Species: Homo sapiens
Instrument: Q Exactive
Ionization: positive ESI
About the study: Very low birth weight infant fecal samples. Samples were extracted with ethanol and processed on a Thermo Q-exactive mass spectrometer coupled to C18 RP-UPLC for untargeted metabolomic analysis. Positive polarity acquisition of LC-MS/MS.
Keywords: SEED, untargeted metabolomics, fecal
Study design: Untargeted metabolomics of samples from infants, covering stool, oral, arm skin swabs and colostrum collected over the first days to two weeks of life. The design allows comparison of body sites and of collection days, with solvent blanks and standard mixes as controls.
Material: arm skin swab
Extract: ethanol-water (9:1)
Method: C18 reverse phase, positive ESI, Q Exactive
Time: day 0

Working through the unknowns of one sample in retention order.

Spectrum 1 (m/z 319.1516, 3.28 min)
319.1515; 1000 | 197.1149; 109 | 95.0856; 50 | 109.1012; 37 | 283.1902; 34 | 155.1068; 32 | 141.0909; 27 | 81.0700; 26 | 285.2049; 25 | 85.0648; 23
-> C16H24NaO5+; most likely C16H24O5 as [M+Na]+. No structure assigned. This scan alone may not settle the call. Estimated probability 0.82.
Fragment ions: 319.1515 C16H24NaO5+ precursor; 197.1149 C9H18NaO3+; 155.1068 C9H15O2+; 141.0909 C8H13O2+; 109.1012 C8H13+; 95.0856 C7H11+; 85.0648 C5H9O+; 81.0700 C6H9+

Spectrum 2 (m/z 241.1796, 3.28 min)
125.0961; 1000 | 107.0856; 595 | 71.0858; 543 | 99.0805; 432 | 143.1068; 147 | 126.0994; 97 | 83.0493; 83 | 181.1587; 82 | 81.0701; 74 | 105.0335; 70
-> C14H25O3+; most likely C14H24O3 as [M+H]+. No structure assigned. Estimated probability 0.81.
Fragment ions: 181.1587 C12H21O+; 143.1068 C8H15O2+; 125.0961 C8H13O+; 107.0856 C8H11+; 105.0335 C7H5O+; 99.0805 C6H11O+; 83.0493 C5H7O+; 81.0701 C6H9+; 71.0858 C5H11+

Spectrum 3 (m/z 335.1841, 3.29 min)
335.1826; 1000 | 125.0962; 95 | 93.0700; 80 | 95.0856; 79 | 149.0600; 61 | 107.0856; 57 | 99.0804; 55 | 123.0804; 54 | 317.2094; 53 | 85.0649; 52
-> Formula candidates: C19H27O5+ (score 0.85, explains 95%). Assuming C19H27O5+: fragments: 149.0600 C9H9O2+, 125.0962 C8H13O+, 123.0804 C8H11O+, 107.0856 C8H11+, 99.0804 C6H11O+, 95.0856 C7H11+, 93.0700 C7H9+, 85.0649 C5H9O+.

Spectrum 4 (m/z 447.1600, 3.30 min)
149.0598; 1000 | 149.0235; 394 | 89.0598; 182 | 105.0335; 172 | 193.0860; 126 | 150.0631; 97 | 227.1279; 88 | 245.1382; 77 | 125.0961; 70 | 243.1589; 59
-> Small ions: 89.0598 C4H9O2+. Often a marker: 89.0598 (polyethylene glycol unit); isomers are possible. Formula candidates: C18H27N2O11+ (score 0.20, explains 96%).

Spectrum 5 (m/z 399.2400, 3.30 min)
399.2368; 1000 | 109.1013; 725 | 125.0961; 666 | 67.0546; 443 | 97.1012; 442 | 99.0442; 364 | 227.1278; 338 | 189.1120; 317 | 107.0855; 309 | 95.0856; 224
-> C21H35O7+; most likely C21H34O7 as [M+H]+. No structure assigned. Estimated probability 0.86.
Fragment ions: 399.2368 C21H35O7+ precursor; 227.1278 C12H19O4+; 189.1120 C9H17O4+; 125.0961 C8H13O+; 109.1013 C8H13+; 107.0855 C8H11+; 99.0442 C5H7O2+; 97.1012 C7H13+; 95.0856 C7H11+; 67.0546 C5H7+

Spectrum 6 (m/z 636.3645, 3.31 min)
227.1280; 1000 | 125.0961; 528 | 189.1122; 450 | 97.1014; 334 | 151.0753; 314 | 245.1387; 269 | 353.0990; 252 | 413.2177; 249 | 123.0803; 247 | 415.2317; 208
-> Tentative composition C30H54NO13+.
Fragment ions: 415.2317 C21H35O8+; 413.2177 C21H33O8+; 245.1387 C12H21O5+; 227.1280 C12H19O4+; 189.1122 C9H17O4+; 151.0753 C9H11O2+; 125.0961 C8H13O+; 123.0803 C8H11O+; 97.1014 C7H13+

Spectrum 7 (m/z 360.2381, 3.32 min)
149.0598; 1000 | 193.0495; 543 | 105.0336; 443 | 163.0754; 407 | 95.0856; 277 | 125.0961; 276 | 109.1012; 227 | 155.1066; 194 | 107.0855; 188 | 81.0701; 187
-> C18H34NO6+; most likely C18H30O6 as [M+NH4]+. No structure assigned. Estimated probability 0.81.
Fragment ions: 193.0495 C10H9O4+; 163.0754 C10H11O2+; 155.1066 C9H15O2+; 149.0598 C9H9O2+; 125.0961 C8H13O+; 109.1012 C8H13+; 107.0855 C8H11+; 105.0336 C7H5O+; 95.0856 C7H11+; 81.0701 C6H9+

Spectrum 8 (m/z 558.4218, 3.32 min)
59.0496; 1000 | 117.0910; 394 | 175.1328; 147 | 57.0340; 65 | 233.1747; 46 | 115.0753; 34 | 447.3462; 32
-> Likely PPG (9), CC(O)COC(C)COC(C)COC(C)COC(C)COC(C)COC(C)COC(C)COC(C)CO (C27H56O10, [M+NH4]+). Class: Organooxygen compounds. Estimated probability 0.89.
Fragment ions: 233.1747 C12H25O4+; 175.1328 C9H19O3+; 117.0910 C6H13O2+; 59.0496 C3H7O+; 57.0340 C3H5O+
Possible structures for C27H56O10 [M+NH4]+ (probability): PPG (9), CC(O)COC(C)COC(C)COC(C)COC(C)COC(C)COC(C)COC(C)COC(C)CO 0.89; something else 0.11

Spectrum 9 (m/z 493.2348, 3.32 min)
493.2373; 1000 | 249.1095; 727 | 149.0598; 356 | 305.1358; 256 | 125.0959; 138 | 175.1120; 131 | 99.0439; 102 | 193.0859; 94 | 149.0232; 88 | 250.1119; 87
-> Unassigned.

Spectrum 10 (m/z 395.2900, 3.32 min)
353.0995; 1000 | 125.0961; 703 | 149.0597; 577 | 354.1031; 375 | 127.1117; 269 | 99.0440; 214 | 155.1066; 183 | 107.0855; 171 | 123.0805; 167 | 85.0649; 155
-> Small ions: 107.0855 C8H11+.

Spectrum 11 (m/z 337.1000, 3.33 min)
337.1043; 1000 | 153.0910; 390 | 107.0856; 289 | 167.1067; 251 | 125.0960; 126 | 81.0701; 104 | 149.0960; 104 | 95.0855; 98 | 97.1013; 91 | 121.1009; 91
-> Small ions: 121.1009 C9H13+, 107.0856 C8H11+, 97.1013 C7H13+, 95.0855 C7H11+, 81.0701 C6H9+. Formula candidates: C19H17N2O2S+ (score 0.11, explains 88%).

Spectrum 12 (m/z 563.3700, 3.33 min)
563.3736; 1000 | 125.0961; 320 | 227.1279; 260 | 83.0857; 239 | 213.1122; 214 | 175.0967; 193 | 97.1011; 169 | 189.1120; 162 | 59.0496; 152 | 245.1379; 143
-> Small ions: 97.1011 C7H13+, 83.0857 C6H11+, 59.0496 C3H7O+. Formula candidates: C31H51N2O7+ (score 0.16, explains 100%).

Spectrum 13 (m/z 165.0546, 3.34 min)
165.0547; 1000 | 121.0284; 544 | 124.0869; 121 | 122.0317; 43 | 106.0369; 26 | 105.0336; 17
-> Tentative composition C9H9O3+. Estimated probability 0.67.
Fragment ions: 165.0547 C9H9O3+ precursor; 121.0284 C7H5O2+

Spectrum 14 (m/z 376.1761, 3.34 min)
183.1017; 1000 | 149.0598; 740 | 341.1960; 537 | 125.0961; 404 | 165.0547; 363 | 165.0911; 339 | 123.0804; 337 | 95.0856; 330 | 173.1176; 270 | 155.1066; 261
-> Tentative composition C20H26NO6+. This scan alone may not settle the call. Estimated probability 0.79.
Fragment ions: 183.1017 C10H15O3+; 173.1176 C9H17O3+; 165.0911 C10H13O2+; 165.0547 C9H9O3+; 155.1066 C9H15O2+; 149.0598 C9H9O2+; 125.0961 C8H13O+; 123.0804 C8H11O+; 95.0856 C7H11+

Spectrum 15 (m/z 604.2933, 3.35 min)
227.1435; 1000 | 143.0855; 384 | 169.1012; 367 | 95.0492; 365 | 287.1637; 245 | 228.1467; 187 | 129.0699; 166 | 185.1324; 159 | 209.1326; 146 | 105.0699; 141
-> C28H46NO13+; most likely C28H42O13 as [M+NH4]+. No structure assigned. This scan alone may not settle the call. Estimated probability 0.85.
Fragment ions: 287.1637 C18H23O3+; 227.1435 C16H19O+; 209.1326 C16H17+; 185.1324 C14H17+; 169.1012 C13H13+; 143.0855 C11H11+; 129.0699 C10H9+; 105.0699 C8H9+; 95.0492 C6H7O+

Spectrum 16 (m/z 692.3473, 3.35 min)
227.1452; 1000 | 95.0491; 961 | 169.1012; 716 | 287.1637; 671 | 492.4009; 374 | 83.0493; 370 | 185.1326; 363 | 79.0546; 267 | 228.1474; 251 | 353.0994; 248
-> Small ions: 169.1012 C13H13+, 79.0546 C6H7+.

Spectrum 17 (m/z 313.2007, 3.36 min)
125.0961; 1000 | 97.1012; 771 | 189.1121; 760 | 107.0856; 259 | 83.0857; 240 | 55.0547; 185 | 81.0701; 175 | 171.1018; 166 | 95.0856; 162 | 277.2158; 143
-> Tentative composition C17H29O5+. Estimated probability 0.88.
Fragment ions: 189.1121 C9H17O4+; 171.1018 C9H15O3+; 125.0961 C8H13O+; 107.0856 C8H11+; 97.1012 C7H13+; 95.0856 C7H11+; 83.0857 C6H11+; 81.0701 C6H9+; 55.0547 C4H7+

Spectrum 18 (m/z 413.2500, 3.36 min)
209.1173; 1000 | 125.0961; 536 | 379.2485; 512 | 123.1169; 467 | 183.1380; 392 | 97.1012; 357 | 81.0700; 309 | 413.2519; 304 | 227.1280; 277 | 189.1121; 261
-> Small ions: 123.1169 C9H15+, 97.1012 C7H13+, 81.0700 C6H9+.

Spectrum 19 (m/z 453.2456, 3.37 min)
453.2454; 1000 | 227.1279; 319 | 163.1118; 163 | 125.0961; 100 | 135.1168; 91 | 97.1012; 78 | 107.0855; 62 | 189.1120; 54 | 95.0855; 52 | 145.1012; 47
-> Tentative composition C24H37O8+. This ion alone may not settle the call. Estimated probability 0.74.
Fragment ions: 453.2454 C24H37O8+ precursor; 227.1279 C12H19O4+; 189.1120 C9H17O4+; 163.1118 C11H15O+; 145.1012 C11H13+; 135.1168 C10H15+; 125.0961 C8H13O+; 107.0855 C8H11+; 97.1012 C7H13+; 95.0855 C7H11+

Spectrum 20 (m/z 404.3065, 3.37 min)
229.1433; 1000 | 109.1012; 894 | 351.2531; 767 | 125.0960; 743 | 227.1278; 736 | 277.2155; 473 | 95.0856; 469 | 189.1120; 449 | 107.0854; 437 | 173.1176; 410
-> Small ions: 109.1012 C8H13+, 107.0854 C8H11+, 95.0856 C7H11+.

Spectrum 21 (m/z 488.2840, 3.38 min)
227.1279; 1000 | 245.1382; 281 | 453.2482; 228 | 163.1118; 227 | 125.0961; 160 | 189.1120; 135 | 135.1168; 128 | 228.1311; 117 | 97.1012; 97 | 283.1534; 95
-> Tentative composition C24H42NO9+. This ion alone may not settle the call. Estimated probability 0.66.
Fragment ions: 453.2482 C24H37O8+; 283.1534 C15H23O5+; 245.1382 C12H21O5+; 227.1279 C12H19O4+; 189.1120 C9H17O4+; 163.1118 C11H15O+; 135.1168 C10H15+; 125.0961 C8H13O+; 97.1012 C7H13+

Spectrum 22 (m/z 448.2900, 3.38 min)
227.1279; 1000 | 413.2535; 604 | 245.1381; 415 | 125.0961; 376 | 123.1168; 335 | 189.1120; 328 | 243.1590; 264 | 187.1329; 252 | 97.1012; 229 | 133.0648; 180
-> Tentative composition C22H42NO8+.
Fragment ions: 413.2535 C22H37O7+; 245.1381 C12H21O5+; 243.1590 C13H23O4+; 227.1279 C12H19O4+; 189.1120 C9H17O4+; 187.1329 C10H19O3+; 133.0648 C9H9O+; 125.0961 C8H13O+; 123.1168 C9H15+; 97.1012 C7H13+

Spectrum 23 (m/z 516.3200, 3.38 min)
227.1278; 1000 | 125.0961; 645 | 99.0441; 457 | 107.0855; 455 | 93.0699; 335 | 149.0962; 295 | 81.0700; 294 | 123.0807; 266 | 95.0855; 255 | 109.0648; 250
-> Tentative composition C26H46NO9+. Estimated probability 0.51.
Fragment ions: 227.1278 C12H19O4+; 149.0962 C10H13O+; 125.0961 C8H13O+; 123.0807 C8H11O+; 109.0648 C7H9O+; 107.0855 C8H11+; 99.0441 C5H7O2+; 95.0855 C7H11+; 93.0699 C7H9+; 81.0700 C6H9+
Possible structures for C26H42O9 [M+NH4]+ (probability): Pseudomonic acid D, CC(=CC(=O)OCCCCC=CCCC(=O)O)CC1OCC(CC2OC2C(C)C(C)O)C(O)C1O 0.43; something else 0.57

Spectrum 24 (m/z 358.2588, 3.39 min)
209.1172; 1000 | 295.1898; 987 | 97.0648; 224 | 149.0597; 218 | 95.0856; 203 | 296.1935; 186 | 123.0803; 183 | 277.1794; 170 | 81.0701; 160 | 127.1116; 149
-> Tentative composition C19H36NO5+. This scan alone may not settle the call. Estimated probability 0.89.
Fragment ions: 295.1898 C17H27O4+; 277.1794 C17H25O3+; 149.0597 C9H9O2+; 127.1116 C8H15O+; 123.0803 C8H11O+; 97.0648 C6H9O+; 95.0856 C7H11+; 81.0701 C6H9+

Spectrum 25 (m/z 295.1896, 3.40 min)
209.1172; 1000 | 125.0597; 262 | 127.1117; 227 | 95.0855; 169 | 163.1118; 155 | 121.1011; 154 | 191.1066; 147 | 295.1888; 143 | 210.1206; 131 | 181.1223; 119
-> C17H27O4+; most likely C17H26O4 as [M+H]+. No structure assigned. Estimated probability 0.87.
Fragment ions: 295.1888 C17H27O4+ precursor; 209.1172 C12H17O3+; 191.1066 C12H15O2+; 181.1223 C11H17O2+; 163.1118 C11H15O+; 127.1117 C8H15O+; 125.0597 C7H9O2+; 121.1011 C9H13+; 95.0855 C7H11+

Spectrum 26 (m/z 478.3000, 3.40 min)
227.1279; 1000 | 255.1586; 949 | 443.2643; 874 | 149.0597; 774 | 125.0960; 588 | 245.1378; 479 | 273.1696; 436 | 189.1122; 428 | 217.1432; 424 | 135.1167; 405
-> Tentative composition C23H44NO9+.
Fragment ions: 443.2643 C23H39O8+; 273.1696 C14H25O5+; 255.1586 C14H23O4+; 245.1378 C12H21O5+; 227.1279 C12H19O4+; 217.1432 C11H21O4+; 189.1122 C9H17O4+; 149.0597 C9H9O2+; 135.1167 C10H15+; 125.0960 C8H13O+

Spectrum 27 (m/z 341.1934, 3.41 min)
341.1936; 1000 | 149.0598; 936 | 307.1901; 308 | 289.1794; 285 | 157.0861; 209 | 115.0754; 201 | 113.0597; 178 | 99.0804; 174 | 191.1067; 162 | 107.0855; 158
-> Tentative composition C18H29O6+. This scan alone may not settle the call. Estimated probability 0.83.
Fragment ions: 341.1936 C18H29O6+ precursor; 191.1067 C12H15O2+; 157.0861 C8H13O3+; 149.0598 C9H9O2+; 115.0754 C6H11O2+; 113.0597 C6H9O2+; 107.0855 C8H11+; 99.0804 C6H11O+

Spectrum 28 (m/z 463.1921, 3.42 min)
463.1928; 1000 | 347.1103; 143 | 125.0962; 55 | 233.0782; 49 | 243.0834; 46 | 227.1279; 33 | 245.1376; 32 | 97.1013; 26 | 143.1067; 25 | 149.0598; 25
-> Tentative composition C22H32NaO9+. This scan alone may not settle the call. Estimated probability 0.88.
Fragment ions: 463.1928 C22H32NaO9+ precursor; 347.1103 C16H20NaO7+; 245.1376 C12H21O5+; 243.0834 C9H16NaO6+; 233.0782 C11H14NaO4+; 227.1279 C12H19O4+; 149.0598 C9H9O2+; 143.1067 C8H15O2+; 125.0962 C8H13O+; 97.1013 C7H13+

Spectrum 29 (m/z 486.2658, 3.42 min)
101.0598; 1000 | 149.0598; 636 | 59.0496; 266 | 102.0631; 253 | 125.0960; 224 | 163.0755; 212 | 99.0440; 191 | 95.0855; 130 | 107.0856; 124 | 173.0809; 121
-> Small ions: 107.0856 C8H11+, 95.0855 C7H11+, 59.0496 C3H7O+. Formula candidates: C31H36NO4+ (score 0.10, explains 94%).

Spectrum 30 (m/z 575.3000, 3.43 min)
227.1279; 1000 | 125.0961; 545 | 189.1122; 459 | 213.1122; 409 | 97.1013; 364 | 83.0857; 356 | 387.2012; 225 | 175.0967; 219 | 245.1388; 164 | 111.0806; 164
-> Small ions: 97.1013 C7H13+, 83.0857 C6H11+.
